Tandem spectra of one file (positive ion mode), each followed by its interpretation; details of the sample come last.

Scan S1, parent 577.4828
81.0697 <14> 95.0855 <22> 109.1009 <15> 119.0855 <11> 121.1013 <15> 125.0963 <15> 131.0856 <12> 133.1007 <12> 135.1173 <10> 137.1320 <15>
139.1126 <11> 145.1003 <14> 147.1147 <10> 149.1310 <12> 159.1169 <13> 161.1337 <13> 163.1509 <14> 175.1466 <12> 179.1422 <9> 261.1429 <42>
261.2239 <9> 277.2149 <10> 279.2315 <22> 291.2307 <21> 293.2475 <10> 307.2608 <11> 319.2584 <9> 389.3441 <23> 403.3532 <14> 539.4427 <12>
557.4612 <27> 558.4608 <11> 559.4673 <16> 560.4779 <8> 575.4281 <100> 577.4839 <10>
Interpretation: Best ion formula, uncertain: C36H65O5+. Retention 9.6 min.

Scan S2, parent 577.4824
67.0543 <10> [C5H7+] 69.0694 <14> [C5H9+] 81.0704 <21> [C6H9+] 83.0852 <13> [C6H11+] 93.0709 <14> 95.0864 <20> [C7H11+] 97.1023 <14> 107.0866 <24> 119.0847 <18> [C9H11+] 121.1016 <13> [C9H13+]
123.1164 <39> [C9H15+] 133.1013 <10> [C10H13+] 137.1320 <11> [C10H17+] 147.1164 <100> [C11H15+] 148.1199 <11> 149.1328 <13> [C11H17+] 161.1323 <10> [C12H17+] 165.1268 <46> [C11H17O+] 167.1410 <13> 175.1486 <15> [C13H19+]
179.1417 <11> 207.1743 <9> [C14H23O+] 245.2252 <12> [C18H29+] 263.2355 <31> [C18H31O+] 279.2314 <18> [C18H31O2+] 280.2368 <9> 381.2963 <10> 461.3653 <11> 463.3781 <14> [C29H51O4+] 540.3700 <10>
541.4609 <10> [C36H61O3+] 557.4583 <17> 559.4677 <24> 560.4695 <11> 575.4293 <11> 577.4814 <26> [precursor]
Interpretation: Best ion formula, uncertain: C36H65O5+. This spectrum alone may not be enough to confirm it. Retention 9.0 min.

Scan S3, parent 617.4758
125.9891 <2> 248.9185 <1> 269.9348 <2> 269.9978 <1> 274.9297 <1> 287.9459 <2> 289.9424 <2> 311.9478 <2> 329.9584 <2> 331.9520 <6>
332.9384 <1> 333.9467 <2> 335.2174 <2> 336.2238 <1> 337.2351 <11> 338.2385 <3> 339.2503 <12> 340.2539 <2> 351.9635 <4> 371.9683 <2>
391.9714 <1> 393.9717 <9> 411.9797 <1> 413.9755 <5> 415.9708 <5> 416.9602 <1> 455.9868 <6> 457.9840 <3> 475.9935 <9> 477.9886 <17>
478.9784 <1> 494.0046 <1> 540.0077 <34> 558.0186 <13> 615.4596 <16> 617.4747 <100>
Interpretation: Best ion formula, uncertain: C36H66NaO6+. A better scan would help confirm this. Retention 9.5 min.

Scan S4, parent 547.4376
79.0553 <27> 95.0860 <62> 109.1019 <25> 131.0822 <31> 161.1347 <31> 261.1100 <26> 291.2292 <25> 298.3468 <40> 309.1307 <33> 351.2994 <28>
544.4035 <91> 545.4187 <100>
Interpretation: Best ion formula, uncertain: C34H59O5+. A better scan would help confirm this. Retention 9.3 min.

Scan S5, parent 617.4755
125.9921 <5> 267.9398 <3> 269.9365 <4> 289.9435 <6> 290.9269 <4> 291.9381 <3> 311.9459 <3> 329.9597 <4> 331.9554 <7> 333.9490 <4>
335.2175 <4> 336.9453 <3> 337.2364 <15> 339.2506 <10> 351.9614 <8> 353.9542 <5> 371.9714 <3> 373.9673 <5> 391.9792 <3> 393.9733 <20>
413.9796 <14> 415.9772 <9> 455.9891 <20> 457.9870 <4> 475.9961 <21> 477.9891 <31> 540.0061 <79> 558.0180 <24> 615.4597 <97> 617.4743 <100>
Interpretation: Best ion formula, uncertain: C36H66NaO6+. A better scan would help confirm this. Retention 9.4 min.

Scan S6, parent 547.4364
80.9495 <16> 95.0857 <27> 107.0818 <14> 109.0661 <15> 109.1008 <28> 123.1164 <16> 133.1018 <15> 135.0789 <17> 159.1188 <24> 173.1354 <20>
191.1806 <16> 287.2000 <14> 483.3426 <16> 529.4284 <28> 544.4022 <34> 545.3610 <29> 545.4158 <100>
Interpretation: Best ion formula, uncertain: C34H59O5+. Retention 9.3 min.

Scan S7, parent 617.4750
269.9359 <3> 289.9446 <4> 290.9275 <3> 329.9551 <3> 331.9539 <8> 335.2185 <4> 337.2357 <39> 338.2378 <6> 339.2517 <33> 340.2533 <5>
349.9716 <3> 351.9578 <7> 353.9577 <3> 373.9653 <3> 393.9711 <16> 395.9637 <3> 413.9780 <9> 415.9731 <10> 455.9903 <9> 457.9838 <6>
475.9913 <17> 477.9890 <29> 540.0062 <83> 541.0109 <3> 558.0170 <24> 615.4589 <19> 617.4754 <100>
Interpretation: Best ion formula, uncertain: C36H66NaO6+. Another ion of the same compound would help confirm this. Retention 9.7 min.

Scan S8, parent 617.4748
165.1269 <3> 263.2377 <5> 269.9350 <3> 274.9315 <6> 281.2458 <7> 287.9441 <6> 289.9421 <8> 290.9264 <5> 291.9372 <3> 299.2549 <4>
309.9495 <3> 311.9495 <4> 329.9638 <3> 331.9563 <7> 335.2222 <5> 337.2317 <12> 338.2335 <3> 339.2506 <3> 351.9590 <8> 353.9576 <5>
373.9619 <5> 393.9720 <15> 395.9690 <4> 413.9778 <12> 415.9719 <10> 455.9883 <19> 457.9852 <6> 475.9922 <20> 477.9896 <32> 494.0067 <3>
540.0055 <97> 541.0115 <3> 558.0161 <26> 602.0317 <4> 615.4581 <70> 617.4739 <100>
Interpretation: Best ion formula, uncertain: C36H66NaO6+. A better scan would help confirm this. Some main peaks are unassigned, so the spectrum may be mixed. Retention 9.3 min.

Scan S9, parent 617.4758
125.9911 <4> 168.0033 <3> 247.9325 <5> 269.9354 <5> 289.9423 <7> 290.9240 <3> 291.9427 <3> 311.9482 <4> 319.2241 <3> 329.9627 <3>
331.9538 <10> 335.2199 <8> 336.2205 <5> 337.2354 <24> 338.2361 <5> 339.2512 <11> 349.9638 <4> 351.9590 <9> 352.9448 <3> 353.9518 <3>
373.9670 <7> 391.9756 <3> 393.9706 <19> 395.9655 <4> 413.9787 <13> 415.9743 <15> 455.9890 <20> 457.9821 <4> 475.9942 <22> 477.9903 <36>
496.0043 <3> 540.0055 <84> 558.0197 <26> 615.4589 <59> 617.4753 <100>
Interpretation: Best ion formula, uncertain: C36H66NaO6+. A better scan would help confirm this. Some main peaks are unassigned, so the spectrum may be mixed. Retention 9.4 min.

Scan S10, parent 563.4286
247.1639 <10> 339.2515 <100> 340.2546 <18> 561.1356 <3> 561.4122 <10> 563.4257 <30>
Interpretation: Ion C32H60NaO6+, likely [M+Na]+ of C32H60O6; structure open. A better scan would help confirm this. Retention 9.0 min.

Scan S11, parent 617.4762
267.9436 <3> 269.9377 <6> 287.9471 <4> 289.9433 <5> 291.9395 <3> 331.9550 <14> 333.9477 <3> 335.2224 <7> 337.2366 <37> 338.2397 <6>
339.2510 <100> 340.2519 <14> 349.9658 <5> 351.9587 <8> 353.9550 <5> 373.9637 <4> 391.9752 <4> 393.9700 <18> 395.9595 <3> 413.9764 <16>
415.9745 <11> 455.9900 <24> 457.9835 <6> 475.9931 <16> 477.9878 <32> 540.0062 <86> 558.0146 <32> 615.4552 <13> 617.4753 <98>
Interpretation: Best ion formula, uncertain: C36H66NaO6+. Another ion of the same compound would help confirm this. Some main peaks are unassigned, so the spectrum may be mixed. Retention 9.7 min.

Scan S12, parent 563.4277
149.0951 <3> 247.1692 <6> [C16H23O2+] 283.1895 <12> [C16H27O4+] 339.2506 <100> [C18H36NaO4+] 340.2551 <26> 560.4786 <4> 561.1290 <3> 561.4092 <9> 563.4276 <56> [precursor]
Interpretation: Best ion formula, uncertain: C32H60NaO6+. Retention 9.2 min.

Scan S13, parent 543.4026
93.0694 <3> [C7H9+] 132.9867 <3> 163.1492 <3> 261.1449 <14> [C14H22NaO3+] 262.1501 <3> 345.2393 <3> [C20H34NaO3+] 543.4025 <100> [precursor]
Interpretation: Best ion formula, uncertain: C32H56NaO5+. Retention 9.6 min.
Chance of each structure for C32H56O5 [M+Na]+: CCCCCCCCC=CCCCCCCCC(=O)OC1(C(C)=O)CCC(C)(C)C(=CCC(O)CO)C1 (in silico) 0.11; not listed 0.89

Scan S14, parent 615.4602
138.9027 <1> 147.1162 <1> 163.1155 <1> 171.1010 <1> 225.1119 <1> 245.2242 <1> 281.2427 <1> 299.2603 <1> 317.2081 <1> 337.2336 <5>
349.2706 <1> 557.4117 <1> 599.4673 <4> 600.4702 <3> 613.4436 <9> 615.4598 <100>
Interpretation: Ion C36H64NaO6+, likely [M+Na]+ of C36H64O6; structure open. Retention 9.2 min.

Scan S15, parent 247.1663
107.0603 <5> [C6H7N2+] 124.0869 <100> [C6H10N3+] 125.0881 <10> 148.0862 <16> [C8H10N3+] 165.1149 <6> 212.1435 <3>
Interpretation: Best ion formula, uncertain: C12H19N6+. Retention 9.3 min.

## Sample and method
Organism or sample type: Homo sapiens
Mass spectrometer: maXis
Material: blood plasma
Mdd onset: Before HIV
Clinical group: HIV+, Current MDD
Data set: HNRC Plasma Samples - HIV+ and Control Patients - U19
